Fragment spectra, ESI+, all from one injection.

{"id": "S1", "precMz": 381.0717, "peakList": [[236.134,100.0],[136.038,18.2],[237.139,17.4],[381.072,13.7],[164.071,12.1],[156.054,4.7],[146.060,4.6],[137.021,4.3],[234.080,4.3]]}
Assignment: Likely inorganic or metal-containing ion. This scan alone may not settle the call. RT = 0.3 min

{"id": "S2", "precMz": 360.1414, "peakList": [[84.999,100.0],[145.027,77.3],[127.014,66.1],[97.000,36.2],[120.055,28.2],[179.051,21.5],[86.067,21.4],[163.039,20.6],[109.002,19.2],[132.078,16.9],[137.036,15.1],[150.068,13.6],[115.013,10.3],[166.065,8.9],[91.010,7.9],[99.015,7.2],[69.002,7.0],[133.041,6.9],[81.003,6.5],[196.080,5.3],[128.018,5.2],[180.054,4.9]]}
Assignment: Small ions: 120.055 C6H6N3+. Ranked ion formulas (unconfirmed): C15H26N3O3S2+ 0.10. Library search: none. RT = 0.4 min

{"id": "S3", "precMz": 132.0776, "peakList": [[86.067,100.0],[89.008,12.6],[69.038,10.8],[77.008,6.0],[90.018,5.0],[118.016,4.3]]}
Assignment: Ion C4H10N3O2+, likely [M+H]+ of C4H9N3O2; structure open. Much of the strong signal is not assigned to this ion. RT = 0.4 min

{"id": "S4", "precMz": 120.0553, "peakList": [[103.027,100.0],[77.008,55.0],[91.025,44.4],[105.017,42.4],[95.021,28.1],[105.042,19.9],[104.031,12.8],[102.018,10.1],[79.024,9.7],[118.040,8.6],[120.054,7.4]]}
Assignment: Small ions: 118.040 C6H4N3+. No formula scored well. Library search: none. RT = 0.5 min

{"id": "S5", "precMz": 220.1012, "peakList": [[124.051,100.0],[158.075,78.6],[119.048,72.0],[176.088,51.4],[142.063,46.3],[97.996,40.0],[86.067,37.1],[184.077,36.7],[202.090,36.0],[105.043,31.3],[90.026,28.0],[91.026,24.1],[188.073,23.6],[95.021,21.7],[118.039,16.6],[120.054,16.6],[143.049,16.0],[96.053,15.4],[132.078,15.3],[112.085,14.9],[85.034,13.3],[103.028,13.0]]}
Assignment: Losses from the precursor: H2O to 202.090, CH4O to 188.073. No formula scored well. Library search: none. RT = 0.5 min

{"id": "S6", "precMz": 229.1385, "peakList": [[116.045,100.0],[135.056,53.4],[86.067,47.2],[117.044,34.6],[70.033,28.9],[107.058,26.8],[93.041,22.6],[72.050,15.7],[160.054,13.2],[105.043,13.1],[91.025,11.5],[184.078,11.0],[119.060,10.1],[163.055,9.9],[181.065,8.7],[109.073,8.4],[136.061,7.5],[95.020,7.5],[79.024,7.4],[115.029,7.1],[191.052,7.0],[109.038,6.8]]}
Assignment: No formula scored well. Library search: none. RT = 1.3 min

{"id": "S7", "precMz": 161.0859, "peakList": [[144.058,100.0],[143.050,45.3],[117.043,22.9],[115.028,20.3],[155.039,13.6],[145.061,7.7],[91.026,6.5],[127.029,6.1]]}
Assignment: Probably not a sample metabolite as such: calcium adduct ion, CaC6H17O2+. RT = 1.3 min

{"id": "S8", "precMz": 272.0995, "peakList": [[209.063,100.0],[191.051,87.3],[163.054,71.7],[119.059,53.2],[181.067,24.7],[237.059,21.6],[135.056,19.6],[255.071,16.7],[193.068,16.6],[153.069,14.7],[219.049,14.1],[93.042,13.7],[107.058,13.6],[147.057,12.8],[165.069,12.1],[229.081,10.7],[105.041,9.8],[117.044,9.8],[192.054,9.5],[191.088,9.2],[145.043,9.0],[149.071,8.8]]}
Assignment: Small ions: 119.059 C7H7N2+. No formula scored well. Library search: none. RT = 1.7 min

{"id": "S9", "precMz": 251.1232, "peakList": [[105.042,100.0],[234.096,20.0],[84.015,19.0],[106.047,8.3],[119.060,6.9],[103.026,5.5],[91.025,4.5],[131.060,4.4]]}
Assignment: Losses from the precursor: NH3 to 234.096. Ranked ion formulas (unconfirmed): C9H19N2O6+ 0.60. If right, neutral C9H18N2O6, [M+H]+. If C9H19N2O6+: fragments: 234.096 C9H16NO6+, 131.060 C8H7N2+, 119.060 C7H7N2+. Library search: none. RT = 1.8 min

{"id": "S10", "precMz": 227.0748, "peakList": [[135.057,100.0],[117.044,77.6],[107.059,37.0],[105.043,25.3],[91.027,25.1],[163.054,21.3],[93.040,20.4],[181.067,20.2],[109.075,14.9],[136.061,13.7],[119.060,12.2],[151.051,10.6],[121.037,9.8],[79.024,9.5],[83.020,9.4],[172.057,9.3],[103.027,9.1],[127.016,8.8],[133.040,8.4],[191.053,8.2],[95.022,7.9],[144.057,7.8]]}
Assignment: No formula scored well. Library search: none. RT = 2.0 min

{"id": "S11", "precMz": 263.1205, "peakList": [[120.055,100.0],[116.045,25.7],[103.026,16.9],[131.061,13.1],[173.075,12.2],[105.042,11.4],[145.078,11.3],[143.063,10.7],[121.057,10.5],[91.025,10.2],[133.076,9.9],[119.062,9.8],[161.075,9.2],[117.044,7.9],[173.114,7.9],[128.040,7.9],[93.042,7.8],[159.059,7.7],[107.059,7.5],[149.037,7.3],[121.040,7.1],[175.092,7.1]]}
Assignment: Small ions: 120.055 C6H6N3+. No formula scored well. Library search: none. RT = 2.0 min

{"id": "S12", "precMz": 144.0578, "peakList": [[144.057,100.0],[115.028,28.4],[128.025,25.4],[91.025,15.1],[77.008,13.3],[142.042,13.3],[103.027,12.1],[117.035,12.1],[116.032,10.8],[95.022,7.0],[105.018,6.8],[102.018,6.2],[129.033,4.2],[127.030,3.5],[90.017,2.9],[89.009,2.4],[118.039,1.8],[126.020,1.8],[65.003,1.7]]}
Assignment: Losses from the precursor: NH3 to 127.030. No formula scored well. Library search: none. RT = 2.3 min

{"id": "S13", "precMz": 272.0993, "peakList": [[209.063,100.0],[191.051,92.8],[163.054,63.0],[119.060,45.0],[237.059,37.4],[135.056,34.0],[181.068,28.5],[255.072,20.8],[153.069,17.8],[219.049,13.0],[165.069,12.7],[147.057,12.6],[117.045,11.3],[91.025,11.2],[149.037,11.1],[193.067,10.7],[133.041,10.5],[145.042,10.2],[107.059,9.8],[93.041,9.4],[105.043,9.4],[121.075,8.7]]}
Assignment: Losses from the precursor: NH3 to 255.072. Small ions: 119.060 C7H7N2+, 117.045 C7H5N2+. No formula scored well. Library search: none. RT = 2.4 min

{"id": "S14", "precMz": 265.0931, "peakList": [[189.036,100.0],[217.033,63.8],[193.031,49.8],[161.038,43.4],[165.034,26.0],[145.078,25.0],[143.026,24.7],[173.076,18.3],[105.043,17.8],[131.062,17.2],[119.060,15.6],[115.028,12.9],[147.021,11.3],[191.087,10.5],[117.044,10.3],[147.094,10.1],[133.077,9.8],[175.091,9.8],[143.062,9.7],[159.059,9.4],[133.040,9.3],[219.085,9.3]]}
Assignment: Small ions: 119.060 C7H7N2+, 117.044 C7H5N2+. No formula scored well. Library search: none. RT = 2.6 min

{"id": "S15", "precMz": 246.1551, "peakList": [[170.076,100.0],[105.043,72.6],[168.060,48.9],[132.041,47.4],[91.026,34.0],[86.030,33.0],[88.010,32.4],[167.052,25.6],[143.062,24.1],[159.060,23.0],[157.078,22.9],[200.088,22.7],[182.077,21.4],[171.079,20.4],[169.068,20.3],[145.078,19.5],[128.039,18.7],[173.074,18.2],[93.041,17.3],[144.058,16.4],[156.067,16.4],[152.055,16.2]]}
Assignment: No formula scored well. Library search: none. RT = 2.6 min

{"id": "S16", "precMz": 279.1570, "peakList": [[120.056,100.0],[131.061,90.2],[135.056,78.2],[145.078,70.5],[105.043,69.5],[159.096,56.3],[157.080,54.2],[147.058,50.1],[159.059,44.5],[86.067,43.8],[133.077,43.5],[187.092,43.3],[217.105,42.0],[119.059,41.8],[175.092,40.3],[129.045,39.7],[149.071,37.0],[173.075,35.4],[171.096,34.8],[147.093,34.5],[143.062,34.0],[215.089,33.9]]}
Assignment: No formula scored well. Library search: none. RT = 2.7 min

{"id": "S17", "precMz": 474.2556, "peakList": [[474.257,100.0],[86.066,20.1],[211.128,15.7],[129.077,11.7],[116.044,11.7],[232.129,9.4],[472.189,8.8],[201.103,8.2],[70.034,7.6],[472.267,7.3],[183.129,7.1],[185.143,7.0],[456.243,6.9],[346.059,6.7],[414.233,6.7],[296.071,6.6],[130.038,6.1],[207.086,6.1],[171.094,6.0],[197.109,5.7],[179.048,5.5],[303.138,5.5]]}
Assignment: Losses from the precursor: H2O to 456.243, C2H4O2 to 414.233. No formula scored well. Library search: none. RT = 2.7 min

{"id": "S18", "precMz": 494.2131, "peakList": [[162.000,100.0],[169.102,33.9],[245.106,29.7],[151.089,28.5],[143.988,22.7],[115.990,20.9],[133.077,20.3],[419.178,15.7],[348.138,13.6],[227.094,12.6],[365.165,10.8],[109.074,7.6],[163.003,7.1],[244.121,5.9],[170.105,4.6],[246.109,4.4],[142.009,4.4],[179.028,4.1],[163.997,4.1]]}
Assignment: Losses from the precursor: C2H5NO2 to 419.178. Small ions: 169.102 C13H13+. No formula scored well. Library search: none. RT = 2.7 min

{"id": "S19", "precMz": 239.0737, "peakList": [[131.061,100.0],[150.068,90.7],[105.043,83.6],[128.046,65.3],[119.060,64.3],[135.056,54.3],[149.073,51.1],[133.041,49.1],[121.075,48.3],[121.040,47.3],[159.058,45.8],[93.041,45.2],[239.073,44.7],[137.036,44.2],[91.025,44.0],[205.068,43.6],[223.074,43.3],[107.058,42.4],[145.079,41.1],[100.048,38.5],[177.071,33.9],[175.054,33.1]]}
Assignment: No formula scored well. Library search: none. RT = 2.8 min

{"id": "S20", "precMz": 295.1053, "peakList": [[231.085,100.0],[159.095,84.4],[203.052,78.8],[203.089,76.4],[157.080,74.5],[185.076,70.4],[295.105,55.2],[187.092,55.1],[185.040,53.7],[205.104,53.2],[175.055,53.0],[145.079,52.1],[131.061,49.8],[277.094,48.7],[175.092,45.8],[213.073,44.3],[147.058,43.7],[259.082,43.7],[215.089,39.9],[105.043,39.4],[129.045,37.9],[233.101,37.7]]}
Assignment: Losses from the precursor: H2O to 277.094. No formula scored well. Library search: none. RT = 2.8 min

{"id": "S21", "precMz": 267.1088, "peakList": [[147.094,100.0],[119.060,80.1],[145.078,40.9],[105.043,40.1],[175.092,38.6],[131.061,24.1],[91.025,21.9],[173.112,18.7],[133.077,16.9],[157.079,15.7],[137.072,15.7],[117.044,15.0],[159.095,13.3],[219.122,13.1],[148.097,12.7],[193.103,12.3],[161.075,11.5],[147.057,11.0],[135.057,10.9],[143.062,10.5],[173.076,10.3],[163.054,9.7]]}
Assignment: Best ion formula, uncertain: C11H15N4O4+. This scan alone may not settle the call. Much of the strong signal is not assigned to this ion. RT = 2.9 min

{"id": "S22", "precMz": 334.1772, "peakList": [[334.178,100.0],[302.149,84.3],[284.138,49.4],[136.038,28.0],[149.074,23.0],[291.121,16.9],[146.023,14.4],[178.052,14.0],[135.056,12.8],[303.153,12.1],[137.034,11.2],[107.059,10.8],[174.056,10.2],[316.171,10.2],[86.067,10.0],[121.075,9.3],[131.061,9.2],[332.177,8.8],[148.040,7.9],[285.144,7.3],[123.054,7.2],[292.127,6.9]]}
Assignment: Losses from the precursor: CH4O to 302.149. Small ions: 131.061 C8H7N2+, 121.075 C7H9N2+. No formula scored well. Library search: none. RT = 2.9 min

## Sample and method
Species: Cortinarius cacaocolor
Acquired on: impact HD
Study design: Wild mushroom fruiting bodies collected at a regional mushroom festival were profiled by untargeted LC-MS/MS to catalogue their metabolites. Samples are many different species with no treatment groups; blanks and QC runs are included.
This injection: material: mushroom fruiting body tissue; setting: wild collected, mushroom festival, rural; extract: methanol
Dataset: Mount Pisgah Mushrooms 2019 Samples
MassIVE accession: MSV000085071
